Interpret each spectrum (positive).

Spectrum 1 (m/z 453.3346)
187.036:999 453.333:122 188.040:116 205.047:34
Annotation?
Ion formula probably C28H46NaO3+. RT = 638 s.
Peaks: m/z 453.333 C28H46NaO3+ precursor; m/z 187.036 C9H8NaO3+
Ranked candidates for C28H46O3 [M+Na]+: Cc1c(O)cc2c(c1C=O)OC(C)(CCCC(C)CCCC(C)CCCC(C)C)CC2 0.11; Cc1cc(O)c(C=O)c2c1OC(C)(CCCC(C)CCCC(C)CCCC(C)C)CC2 0.10; CC(=O)c1c(O)ccc2c1OC(C)(CCCC(C)CCCC(C)CCCC(C)C)CC2 0.06; CC(=O)c1cc2c(cc1O)OC(C)(CCCC(C)CCCC(C)CCCC(C)C)CC2 0.04; not listed 0.69

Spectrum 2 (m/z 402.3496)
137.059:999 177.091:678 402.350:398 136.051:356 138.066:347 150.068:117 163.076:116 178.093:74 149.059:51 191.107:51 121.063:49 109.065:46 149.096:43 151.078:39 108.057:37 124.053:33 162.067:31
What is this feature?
By mass alone: 138.066 C6H8N3O+. Candidate ion formulas, none certain: C23H49NO2P+ (63% of fragment height). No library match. RT = 635 s

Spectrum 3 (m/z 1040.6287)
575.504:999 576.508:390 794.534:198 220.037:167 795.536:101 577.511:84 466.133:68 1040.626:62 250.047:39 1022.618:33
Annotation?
C51H95NO18P+; most likely C51H94NO18P as [M+H]+. No structure assigned. RT = 632 s.
Peaks: m/z 1040.626 C51H95NO18P+ precursor; m/z 795.536 C41H80O12P+; m/z 575.504 C37H67O4+; m/z 220.037 C7H11NO5P+

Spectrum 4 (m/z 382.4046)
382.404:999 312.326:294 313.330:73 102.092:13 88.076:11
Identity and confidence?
Likely amylamine-C20:0, CCCCCCCCCCCCCCCCCCCC(=O)NCCCCC or a close isomer (C25H51NO, [M+H]+). Class: Fatty Acyls. RT = 637 s.
Peaks: m/z 382.404 C25H52NO+ precursor; m/z 312.326 C20H42NO+ loss of C5H10; m/z 102.092 C5H12NO+
Ranked candidates for C25H51NO [M+H]+: amylamine-C20:0, CCCCCCCCCCCCCCCCCCCC(=O)NCCCCC 0.23; CCCCCCCCCCCCCCCCCCCC(=O)NCC(C)CC (in silico) 0.05; CCCCCCCCCCCCCCCCCCCC(=O)NCCC(C)C (in silico) 0.03; not listed 0.69

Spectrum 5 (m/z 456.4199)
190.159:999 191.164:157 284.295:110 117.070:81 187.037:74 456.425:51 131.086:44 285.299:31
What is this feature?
Candidate ion formulas, none certain: C31H54NO+ (59% of fragment height). Top candidate: [M+H]+ of C31H53NO. Under C31H54NO+: fragments: 284.295 C18H38NO+, 190.159 C13H20N+, 131.086 C10H11+, 117.070 C9H9+. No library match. RT = 645 s

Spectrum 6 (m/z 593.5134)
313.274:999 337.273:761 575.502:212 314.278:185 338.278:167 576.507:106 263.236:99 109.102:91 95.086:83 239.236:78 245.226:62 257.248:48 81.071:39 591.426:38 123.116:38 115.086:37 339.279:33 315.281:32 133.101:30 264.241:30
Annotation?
Ion formula probably C37H69O5+. RT = 635 s.
Peaks: m/z 575.502 C37H67O4+ loss of H2O; m/z 337.273 C21H37O3+; m/z 313.274 C19H37O3+; m/z 263.236 C18H31O+; m/z 257.248 C16H33O2+; m/z 245.226 C18H29+; m/z 239.236 C16H31O+; m/z 109.102 C8H13+; m/z 95.086 C7H11+

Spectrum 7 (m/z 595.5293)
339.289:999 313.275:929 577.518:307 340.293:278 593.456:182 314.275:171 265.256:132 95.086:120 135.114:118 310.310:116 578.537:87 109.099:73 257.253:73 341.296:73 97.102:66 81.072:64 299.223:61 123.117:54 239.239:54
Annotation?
Precursor loses H2O to 577.518. By mass alone: 123.117 C9H15+, 97.102 C7H13+. Formula: undetermined. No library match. RT = 662 s

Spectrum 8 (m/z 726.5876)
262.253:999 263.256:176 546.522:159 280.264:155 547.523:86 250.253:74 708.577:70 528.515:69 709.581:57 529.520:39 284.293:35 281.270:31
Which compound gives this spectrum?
Tentatively the lipid HexCer 36:2;O2 (C42H79NO8, [M+H]+). RT = 642 s.
Peaks: m/z 708.577 C42H78NO7+ loss of H2O; m/z 547.523 C40H67+; m/z 546.522 C36H68NO2+; m/z 528.515 C36H66NO+; m/z 280.264 C18H34NO+; m/z 262.253 C18H32N+; m/z 250.253 C17H32N+

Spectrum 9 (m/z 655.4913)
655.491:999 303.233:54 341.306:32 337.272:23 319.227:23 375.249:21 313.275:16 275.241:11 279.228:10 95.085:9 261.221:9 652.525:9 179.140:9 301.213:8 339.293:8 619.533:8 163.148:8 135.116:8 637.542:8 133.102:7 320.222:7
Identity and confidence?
Ion formula probably C39H68NaO6+. RT = 646 s

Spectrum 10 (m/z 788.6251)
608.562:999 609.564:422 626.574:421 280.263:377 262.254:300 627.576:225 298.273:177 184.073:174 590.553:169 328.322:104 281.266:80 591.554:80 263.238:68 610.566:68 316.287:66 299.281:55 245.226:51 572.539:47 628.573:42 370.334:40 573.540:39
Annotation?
Tentatively the lipid HexCer 38:1;O4 (C44H85NO10, [M+H]+). RT = 644 s.
Peaks: m/z 626.574 C38H76NO5+; m/z 608.562 C38H74NO4+; m/z 298.273 C18H36NO2+; m/z 280.263 C18H34NO+; m/z 245.226 C18H29+; m/z 184.073 C9H12O4+•

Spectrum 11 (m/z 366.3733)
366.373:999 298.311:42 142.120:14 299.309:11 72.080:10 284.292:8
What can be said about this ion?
Precursor loses C5H8 to 298.311. By mass alone: 72.080 C4H10N+. Formula: undetermined. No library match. RT = 643 s

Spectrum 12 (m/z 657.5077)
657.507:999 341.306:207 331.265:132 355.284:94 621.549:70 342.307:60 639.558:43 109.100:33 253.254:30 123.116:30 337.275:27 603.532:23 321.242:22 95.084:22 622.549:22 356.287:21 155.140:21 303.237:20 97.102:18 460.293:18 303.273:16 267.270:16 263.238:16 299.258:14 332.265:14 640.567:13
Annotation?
Ion formula probably C39H70NaO6+. RT = 665 s

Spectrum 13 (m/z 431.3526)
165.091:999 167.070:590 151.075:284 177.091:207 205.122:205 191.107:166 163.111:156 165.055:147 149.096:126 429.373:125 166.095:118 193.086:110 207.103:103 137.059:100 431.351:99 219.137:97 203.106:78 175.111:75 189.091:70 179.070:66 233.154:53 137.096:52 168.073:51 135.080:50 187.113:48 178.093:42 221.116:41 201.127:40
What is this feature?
Candidate ion formulas, none certain: C28H47O3+ (83% of fragment height). Under C28H47O3+: assigned ions: 233.154 C15H21O2+, 221.116 C13H17O3+, 205.122 C13H17O2+, 203.106 C13H15O2+, 193.086 C11H13O3+, 191.107 C12H15O2+, 189.091 C12H13O2+, 179.070 C10H11O3+, 177.091 C11H13O2+, 175.111 C12H15O+, 167.070 C9H11O3+, 165.091 C10H13O2+, 165.055 C9H9O3+, 163.111 C11H15O+, 151.075 C9H11O2+, 149.096 C10H13O+, 137.096 C9H13O+, 137.059 C8H9O2+, 135.080 C9H11O+. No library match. RT = 639 s

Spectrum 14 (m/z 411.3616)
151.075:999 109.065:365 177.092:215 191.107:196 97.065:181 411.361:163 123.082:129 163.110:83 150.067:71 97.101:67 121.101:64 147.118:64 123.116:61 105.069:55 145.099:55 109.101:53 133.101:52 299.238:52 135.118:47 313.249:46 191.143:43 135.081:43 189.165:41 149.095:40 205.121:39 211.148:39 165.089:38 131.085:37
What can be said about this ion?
Ion formula probably C29H47O+. Another ion of the same compound would help confirm this. Much of the strong signal is not assigned to this ion. RT = 650 s

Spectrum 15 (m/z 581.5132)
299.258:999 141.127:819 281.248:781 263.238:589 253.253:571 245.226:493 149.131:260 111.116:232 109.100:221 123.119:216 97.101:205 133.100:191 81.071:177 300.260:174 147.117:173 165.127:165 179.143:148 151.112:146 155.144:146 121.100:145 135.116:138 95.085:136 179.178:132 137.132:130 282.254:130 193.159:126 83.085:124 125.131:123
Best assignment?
By mass alone: 151.112 C10H15O+, 147.117 C11H15+, 137.132 C10H17+, 135.116 C10H15+, 121.100 C9H13+, 111.116 C8H15+, 97.101 C7H13+, 95.085 C7H11+, 83.085 C6H11+. Formula: undetermined. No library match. RT = 653 s

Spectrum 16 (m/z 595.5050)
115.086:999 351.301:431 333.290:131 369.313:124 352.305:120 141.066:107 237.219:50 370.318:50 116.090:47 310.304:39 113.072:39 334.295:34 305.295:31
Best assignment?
C35H67N2O5+; most likely C35H66N2O5 as [M+H]+. No structure assigned. Class: Carboxylic acids and derivatives. RT = 630 s.
Peaks: m/z 351.301 C21H39N2O2+; m/z 333.290 C21H37N2O+; m/z 141.066 C6H9N2O2+; m/z 115.086 C5H11N2O+
Ranked candidates for C35H66N2O5 [M+H]+: CCCCC=CCCCCCCCC(=O)OC(CCCCCCCC)CCCCCCC(=O)NC(CCCN)C(=O)O 0.27; CCCCCCCCCCCCCC(CC(=O)NC1CCCNC1=O)OC(=O)CC(O)CCCCCCCCCCC (in silico) 0.05; CCCCC=CCCCCCCCC(=O)OC(CCCCCCCCCCCCC)CC(=O)NC(CCCN)C(=O)O (in silico) 0.04; not listed 0.64

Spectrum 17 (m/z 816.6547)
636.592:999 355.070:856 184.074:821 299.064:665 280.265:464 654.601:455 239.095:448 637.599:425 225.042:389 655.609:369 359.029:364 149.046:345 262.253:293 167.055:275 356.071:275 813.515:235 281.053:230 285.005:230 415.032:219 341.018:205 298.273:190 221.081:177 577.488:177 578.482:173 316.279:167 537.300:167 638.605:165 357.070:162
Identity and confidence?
Precursor loses C6H10O5 to 654.601, C6H12O6 to 636.592. Formula: undetermined. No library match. RT = 657 s

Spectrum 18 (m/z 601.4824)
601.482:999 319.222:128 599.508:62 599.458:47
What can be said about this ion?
Ion formula probably C38H65O5+. RT = 637 s

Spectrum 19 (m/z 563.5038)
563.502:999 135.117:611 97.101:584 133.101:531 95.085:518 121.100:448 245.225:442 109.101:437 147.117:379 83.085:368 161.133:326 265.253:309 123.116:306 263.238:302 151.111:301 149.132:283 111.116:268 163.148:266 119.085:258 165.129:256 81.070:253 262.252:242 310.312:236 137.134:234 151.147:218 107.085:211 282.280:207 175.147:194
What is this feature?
Ion formula probably C36H67O4+. This spectrum alone may not be enough to confirm it. RT = 659 s.
Peaks: m/z 563.502 C36H67O4+ precursor; m/z 265.253 C18H33O+; m/z 163.148 C12H19+; m/z 161.133 C12H17+; m/z 151.147 C11H19+; m/z 149.132 C11H17+; m/z 147.117 C11H15+; m/z 135.117 C10H15+; m/z 133.101 C10H13+; m/z 123.116 C9H15+; m/z 121.100 C9H13+; m/z 119.085 C9H11+; m/z 111.116 C8H15+; m/z 109.101 C8H13+; m/z 107.085 C8H11+; m/z 97.101 C7H13+; m/z 95.085 C7H11+; m/z 83.085 C6H11+; m/z 81.070 C6H9+

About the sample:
Source given for the study: food metagenome
MS platform: maXis
Preparation in this study: Standard ethanol extraction of food; C18 reversed-phase UHPLC; Bruker maXis Impact qTOF, positive polarity LC-MS/MS.
Method: C18 UHPLC, positive mode, maXis Impact
Extract: ethanol
Project: GFOP - Food - plate25 complex mixed
Tags: GFOP, Food, complex
